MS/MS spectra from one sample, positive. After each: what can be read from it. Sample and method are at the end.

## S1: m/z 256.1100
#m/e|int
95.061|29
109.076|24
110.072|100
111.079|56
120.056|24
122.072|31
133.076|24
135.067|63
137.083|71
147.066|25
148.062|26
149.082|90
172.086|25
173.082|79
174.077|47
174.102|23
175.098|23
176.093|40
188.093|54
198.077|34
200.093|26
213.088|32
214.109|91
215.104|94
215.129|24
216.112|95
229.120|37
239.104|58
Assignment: By mass alone: 133.076 C8H9N2+, 109.076 C6H9N2+, 95.061 C5H7N2+. Tentative formulas, best first: C14H14N3O2+ (53% of fragment height). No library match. RT 10.7 min.

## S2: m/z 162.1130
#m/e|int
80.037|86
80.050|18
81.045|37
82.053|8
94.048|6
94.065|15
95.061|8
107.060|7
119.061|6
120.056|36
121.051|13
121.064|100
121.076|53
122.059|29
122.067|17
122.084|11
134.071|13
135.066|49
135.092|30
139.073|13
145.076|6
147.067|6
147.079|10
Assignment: The ion is C7H16NO3+. A better scan would help confirm this. RT 10.7 min.

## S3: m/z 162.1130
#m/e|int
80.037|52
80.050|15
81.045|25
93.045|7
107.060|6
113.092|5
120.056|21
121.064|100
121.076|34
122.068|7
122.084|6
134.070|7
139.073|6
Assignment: The ion is C7H16NO3+. A better scan would help confirm this. Much of the strong signal is not assigned to this ion. RT 10.7 min.

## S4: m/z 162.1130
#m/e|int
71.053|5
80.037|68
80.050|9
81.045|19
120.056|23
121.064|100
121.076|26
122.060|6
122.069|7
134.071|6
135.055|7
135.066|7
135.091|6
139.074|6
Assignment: Best ion formula, uncertain: C7H16NO3+. A better scan would help confirm this. Much of the strong signal is not assigned to this ion. RT 10.7 min.

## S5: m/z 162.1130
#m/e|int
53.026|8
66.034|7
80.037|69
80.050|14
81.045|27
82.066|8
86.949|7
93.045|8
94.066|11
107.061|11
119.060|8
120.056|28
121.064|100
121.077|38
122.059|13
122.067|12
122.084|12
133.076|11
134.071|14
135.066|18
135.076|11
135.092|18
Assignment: The ion is C7H16NO3+. A better scan would help confirm this. Much of the strong signal is not assigned to this ion. RT 10.7 min.

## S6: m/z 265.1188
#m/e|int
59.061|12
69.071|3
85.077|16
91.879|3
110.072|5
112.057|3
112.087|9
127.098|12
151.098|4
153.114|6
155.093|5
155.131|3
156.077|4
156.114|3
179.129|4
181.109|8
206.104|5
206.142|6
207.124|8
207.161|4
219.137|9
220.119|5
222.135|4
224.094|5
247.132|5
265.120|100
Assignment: Best ion formula, uncertain: C13H17N2O4+. A better scan would help confirm this. RT 10.8 min.
Peaks: 265.120 precursor; 207.124 C12H17NO2+•; 206.104 C11H14N2O2+•; 181.109 C10H15NO2+•; 85.077 C4H9N2+; 69.071 C5H9+; 59.061 C2H7N2+
Candidates for C13H16N2O4 [M+H]+, with the chance of each: 2-hydroxy-5-(2-piperazin-2-ylacetyl)benzoic acid, O=C(CC1CNCCN1)c1ccc(O)c(C(=O)O)c1 (0.10); other (0.90)

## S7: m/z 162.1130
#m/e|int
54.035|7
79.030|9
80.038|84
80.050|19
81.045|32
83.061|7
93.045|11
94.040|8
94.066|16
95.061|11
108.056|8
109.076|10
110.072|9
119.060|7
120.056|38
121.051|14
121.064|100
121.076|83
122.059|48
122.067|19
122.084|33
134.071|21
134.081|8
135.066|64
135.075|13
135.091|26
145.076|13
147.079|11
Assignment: The ion is C7H16NO3+. A better scan would help confirm this. Much of the strong signal is not assigned to this ion. RT 10.8 min.

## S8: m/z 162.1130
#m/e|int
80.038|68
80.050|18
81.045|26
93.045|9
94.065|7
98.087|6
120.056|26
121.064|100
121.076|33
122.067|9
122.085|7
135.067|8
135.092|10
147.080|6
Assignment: The ion is C7H16NO3+. A better scan would help confirm this. Much of the strong signal is not assigned to this ion. RT 10.7 min.

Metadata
Source given for the study: chemicals
Mass spectrometer: Q Exactive Plus
Study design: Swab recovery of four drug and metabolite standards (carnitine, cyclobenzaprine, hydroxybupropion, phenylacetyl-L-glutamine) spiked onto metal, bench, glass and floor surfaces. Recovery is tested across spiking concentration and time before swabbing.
Time: 10080 min
Material: carnitine
Dose: 50 uM
Setting: Glass surface
Study: Swabbing Project Massive Documents data
